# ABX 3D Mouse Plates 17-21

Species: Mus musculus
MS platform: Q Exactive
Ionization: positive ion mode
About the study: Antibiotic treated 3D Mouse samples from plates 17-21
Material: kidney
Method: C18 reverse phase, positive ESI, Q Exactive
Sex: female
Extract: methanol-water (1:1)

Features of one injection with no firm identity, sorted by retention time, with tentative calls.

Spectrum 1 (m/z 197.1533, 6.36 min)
ms2 = {115.964: 999, 81.070: (539, "C6H9+ (C6H12O2 lost)"), 113.964: 404, 147.117: (328, "C11H15+ (CH6O2 lost)"), 133.975: 308, 67.055: (254, "C5H7+ (C7H14O2 lost)"), 105.070: (251, "C8H9+ (C4H12O2 lost)"), 109.101: (182, "C8H13+ (C4H8O2 lost)"), 123.117: (177, "C9H15+ (C3H6O2 lost)"), 119.085: (169, "C9H11+ (C3H10O2 lost)"), 133.101: (167, "C10H13+ (C2H8O2 lost)"), 91.054: (165, "C7H7+ (C5H14O2 lost)"), 95.085: (158, "C7H11+ (C5H10O2 lost)"), 69.070: (134, "C5H9+ (C7H12O2 lost)"), 74.938: 133, 131.974: 113, 93.070: (113, "C7H9+ (C5H12O2 lost)"), 107.085: (107, "C8H11+ (C4H10O2 lost)"), 72.937: 107, 121.101: (106, "C9H13+ (C3H8O2 lost)"), 114.965: 102, 165.127: (83, "C11H17O+ (CH4O lost)")}
Annotation: The ion is C12H21O2+.

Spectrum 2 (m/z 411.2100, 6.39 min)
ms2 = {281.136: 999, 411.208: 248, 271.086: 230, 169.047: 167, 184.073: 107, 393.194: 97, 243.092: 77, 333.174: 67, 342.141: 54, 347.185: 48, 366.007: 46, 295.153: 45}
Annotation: Candidate ion formulas, none certain: C18H32N2NaO7+ (score 0.12, explains 47%).

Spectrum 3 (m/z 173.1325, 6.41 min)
ms2 = {173.132: (999, "C13H17+ precursor"), 131.085: (646, "C10H11+ (C3H6 lost)"), 117.070: (200, "C9H9+ (C4H8 lost)"), 145.101: (153, "C11H13+ (C2H4 lost)"), 148.977: 143, 149.979: 125, 95.086: (123, "C7H11+ (C6H6 lost)"), 118.967: 120, 149.941: 108, 150.014: 91, 105.070: (78, "C8H9+ (C5H8 lost)"), 91.054: (77, "C7H7+ (C6H10 lost)"), 67.055: (73, "C5H7+ (C8H10 lost)"), 109.101: (68, "C8H13+ (C5H4 lost)"), 130.966: 60, 122.019: 59, 90.903: 58, 131.930: 52, 149.960: 51, 81.070: (50, "C6H9+ (C7H8 lost)"), 89.939: 47, 132.089: 47}
Annotation: The ion is C13H17+. This scan alone may not settle the call.

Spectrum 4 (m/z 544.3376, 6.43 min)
ms2 = {104.107: (999, "C5H14NO+"), 184.073: (999, "C5H15NO4P+"), 86.096: (248, "C5H12N+"), 485.264: 207, 146.982: 77, 544.339: (56, "C28H51NO7P+ precursor"), 125.000: (50, "C2H6O4P+"), 339.292: 49}
Annotation: A weak lead: LPC 20:4, C28H50NO7P, [M+H]+.

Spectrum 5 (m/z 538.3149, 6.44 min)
ms2 = {266.284: (999, "C18H36N+"), 364.261: (776, "C18H39NO4P+ (C7H10O5 lost)"), 397.295: (639, "C23H41O5+ (C2H8NO4P lost)"), 85.029: (425, "C4H5O2+"), 101.023: (205, "C4H5O3+"), 71.086: (166, "C5H11+"), 267.288: 161, 175.060: (160, "C7H11O5+"), 229.074: (130, "C13H11NO3+•"), 57.034: (96, "C3H5O+"), 398.298: 84, 83.086: (80, "C6H11+"), 95.086: (76, "C7H11+"), 85.101: (74, "C6H13+"), 57.070: (69, "C4H9+"), 97.101: (65, "C7H13+"), 109.101: (62, "C8H13+"), 184.074: (58, "C5H15NO4P+"), 357.848: 51, 297.804: 49, 159.065: (48, "C7H11O4+"), 81.070: (45, "C6H9+")}
Annotation: Tentative composition C25H49NO9P+.

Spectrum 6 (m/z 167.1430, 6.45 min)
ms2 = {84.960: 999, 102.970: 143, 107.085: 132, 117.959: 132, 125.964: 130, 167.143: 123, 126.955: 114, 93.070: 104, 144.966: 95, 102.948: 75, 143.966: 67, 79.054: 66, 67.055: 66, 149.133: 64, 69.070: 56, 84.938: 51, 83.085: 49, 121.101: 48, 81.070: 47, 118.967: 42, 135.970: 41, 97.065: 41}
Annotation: The ion is C11H19O+. This scan alone may not settle the call. Some main peaks are unassigned, so the spectrum may be mixed.

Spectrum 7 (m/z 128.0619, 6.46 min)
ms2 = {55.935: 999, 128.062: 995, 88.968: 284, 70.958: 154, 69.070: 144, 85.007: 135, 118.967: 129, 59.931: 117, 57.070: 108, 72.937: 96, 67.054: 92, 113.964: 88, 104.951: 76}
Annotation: Not annotated.

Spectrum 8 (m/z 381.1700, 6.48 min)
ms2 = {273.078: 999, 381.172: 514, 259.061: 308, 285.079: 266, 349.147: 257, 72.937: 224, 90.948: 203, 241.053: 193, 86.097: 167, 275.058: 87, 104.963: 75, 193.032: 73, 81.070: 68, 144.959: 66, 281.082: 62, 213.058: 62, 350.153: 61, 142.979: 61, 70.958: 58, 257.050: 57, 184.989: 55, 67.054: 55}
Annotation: Likely iron adduct ion: FeC17H31N3O3+.

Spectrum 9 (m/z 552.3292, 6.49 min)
ms2 = {364.261: (999, "C18H39NO4P+ (C8H12O5 lost)"), 189.075: (930, "C8H13O5+"), 266.284: (624, "C18H36N+"), 115.039: (552, "C5H7O3+"), 87.044: (450, "C4H7O2+"), 411.311: (442, "C24H43O5+ (C2H8NO4P lost)"), 71.049: (209, "C4H7O+"), 99.044: (136, "C5H7O2+"), 57.034: (111, "C3H5O+"), 365.264: 110, 57.070: (102, "C4H9+"), 133.050: (46, "C5H9O4+"), 171.065: (44, "C8H11O4+"), 95.086: (44, "C7H11+"), 97.101: (43, "C7H13+"), 184.074: (42, "C5H15NO4P+"), 267.289: 41}
Annotation: Tentative composition C26H51NO9P+.

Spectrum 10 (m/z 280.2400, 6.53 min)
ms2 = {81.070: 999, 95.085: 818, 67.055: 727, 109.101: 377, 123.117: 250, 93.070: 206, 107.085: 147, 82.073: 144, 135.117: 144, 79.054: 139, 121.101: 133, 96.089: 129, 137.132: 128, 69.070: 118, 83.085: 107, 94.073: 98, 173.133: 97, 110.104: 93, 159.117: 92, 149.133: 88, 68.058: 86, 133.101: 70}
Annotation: Tentative composition C16H35KN+. Another ion of the same compound would help confirm this.

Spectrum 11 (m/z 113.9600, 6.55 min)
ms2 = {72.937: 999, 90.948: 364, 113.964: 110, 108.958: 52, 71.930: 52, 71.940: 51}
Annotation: Reads as inorganic or metal-containing ion.

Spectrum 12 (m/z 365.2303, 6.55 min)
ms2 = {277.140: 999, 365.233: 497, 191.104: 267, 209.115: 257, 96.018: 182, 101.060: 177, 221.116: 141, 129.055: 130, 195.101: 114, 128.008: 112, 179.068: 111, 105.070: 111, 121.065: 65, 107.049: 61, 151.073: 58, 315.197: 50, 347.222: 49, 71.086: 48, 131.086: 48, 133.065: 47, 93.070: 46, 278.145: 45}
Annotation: Low-mass fragments fit 129.055 C6H9O3+, 121.065 C8H9O+, 107.049 C7H7O+, 105.070 C8H9+, 101.060 C5H9O2+.

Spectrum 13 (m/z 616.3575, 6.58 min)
ms2 = {433.292: (999, "C24H42NaO5+ (C5H14NO4P lost)"), 86.096: (623, "C5H12N+"), 146.982: (591, "C2H5NaO4P+"), 137.059: (334, "C8H9O2+"), 475.343: 309, 557.283: (231, "C26H47NaO9P+ (C3H9N lost)"), 184.073: 227, 71.049: (188, "C4H7O+"), 95.086: (79, "C7H11+"), 79.054: (60, "C6H7+"), 616.356: (58, "C29H56NNaO9P+ precursor"), 513.541: 54, 180.101: (53, "C10H14NO2+"), 286.185: 53, 69.070: (52, "C5H9+"), 346.959: 51, 185.091: 45}
Annotation: The ion is C29H56NNaO9P+. This scan alone may not settle the call.

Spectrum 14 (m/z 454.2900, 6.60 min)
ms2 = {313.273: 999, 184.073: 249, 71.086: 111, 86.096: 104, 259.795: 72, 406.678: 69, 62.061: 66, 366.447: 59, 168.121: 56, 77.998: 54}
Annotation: Low-mass fragments fit 86.096 C5H12N+, 71.086 C5H11+, 62.061 C2H8NO+. Candidate ion formulas, none certain: C23H40N3O6+ (score 0.39, explains 72%).

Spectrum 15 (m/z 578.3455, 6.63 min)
ms2 = {390.276: (999, "C20H41NO4P+ (C8H12O5 lost)"), 189.076: (818, "C8H13O5+"), 437.325: (540, "C26H45O5+ (C2H8NO4P lost)"), 115.039: (489, "C5H7O3+"), 87.044: (392, "C4H7O2+"), 71.049: (350, "C4H7O+"), 292.299: (344, "C20H38N+"), 99.044: (214, "C5H7O2+"), 95.086: (206, "C7H11+"), 83.086: (117, "C6H11+"), 109.101: (85, "C8H13+"), 184.073: (79, "C5H15NO4P+"), 121.101: (74, "C9H13+"), 171.065: (69, "C8H11O4+"), 81.070: (65, "C6H9+"), 97.101: (64, "C7H13+"), 525.768: 59, 67.055: (59, "C5H7+"), 296.001: 58, 150.086: 57, 135.117: (56, "C10H15+"), 69.070: (55, "C5H9+")}
Annotation: Tentative composition C28H53NO9P+.

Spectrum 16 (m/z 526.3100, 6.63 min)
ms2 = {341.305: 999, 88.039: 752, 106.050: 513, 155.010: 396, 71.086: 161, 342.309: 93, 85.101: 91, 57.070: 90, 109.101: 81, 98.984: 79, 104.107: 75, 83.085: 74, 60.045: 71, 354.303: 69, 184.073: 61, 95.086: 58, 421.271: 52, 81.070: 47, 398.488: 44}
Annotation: Low-mass fragments fit 109.101 C8H13+, 106.050 C3H8NO3+, 104.107 C5H14NO+, 95.086 C7H11+, 88.039 C3H6NO2+, 85.101 C6H13+, 83.085 C6H11+, 71.086 C5H11+, 60.045 C2H6NO+, 57.070 C4H9+.

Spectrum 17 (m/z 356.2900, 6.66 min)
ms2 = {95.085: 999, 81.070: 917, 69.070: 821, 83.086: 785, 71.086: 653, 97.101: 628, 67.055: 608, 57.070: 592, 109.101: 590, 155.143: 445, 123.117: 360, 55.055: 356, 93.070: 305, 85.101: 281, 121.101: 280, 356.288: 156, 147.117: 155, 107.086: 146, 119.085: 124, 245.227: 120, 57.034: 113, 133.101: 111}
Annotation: Low-mass fragments fit 155.143 C10H19O+, 147.117 C11H15+, 133.101 C10H13+, 123.117 C9H15+, 121.101 C9H13+, 119.085 C9H11+, 109.101 C8H13+, 107.086 C8H11+, 97.101 C7H13+, 95.085 C7H11+, 93.070 C7H9+, 85.101 C6H13+, 83.086 C6H11+, 81.070 C6H9+, 71.086 C5H11+, 69.070 C5H9+, 67.055 C5H7+, 57.070 C4H9+, 57.034 C3H5O+.

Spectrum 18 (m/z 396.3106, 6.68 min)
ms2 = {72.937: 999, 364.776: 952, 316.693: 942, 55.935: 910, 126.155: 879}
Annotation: Tentative composition C23H42NO4+.

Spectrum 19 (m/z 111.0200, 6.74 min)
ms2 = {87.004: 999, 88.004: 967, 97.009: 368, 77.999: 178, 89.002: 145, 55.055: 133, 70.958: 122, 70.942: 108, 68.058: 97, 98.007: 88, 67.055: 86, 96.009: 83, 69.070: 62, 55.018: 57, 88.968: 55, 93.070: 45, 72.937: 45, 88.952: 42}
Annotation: Low-mass fragments fit 55.018 C3H3O+.

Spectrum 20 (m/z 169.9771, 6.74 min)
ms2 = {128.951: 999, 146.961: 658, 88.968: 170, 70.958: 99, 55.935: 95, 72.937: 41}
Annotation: Reads as inorganic or metal-containing ion.

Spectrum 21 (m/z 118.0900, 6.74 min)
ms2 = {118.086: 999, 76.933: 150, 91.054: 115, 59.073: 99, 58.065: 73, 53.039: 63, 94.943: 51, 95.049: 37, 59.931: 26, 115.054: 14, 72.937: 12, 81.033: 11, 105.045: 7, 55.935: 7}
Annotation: No annotation.

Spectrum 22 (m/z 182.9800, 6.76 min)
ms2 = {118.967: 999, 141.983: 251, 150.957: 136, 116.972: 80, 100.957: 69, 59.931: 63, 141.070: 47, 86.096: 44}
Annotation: Reads as inorganic or metal-containing ion.
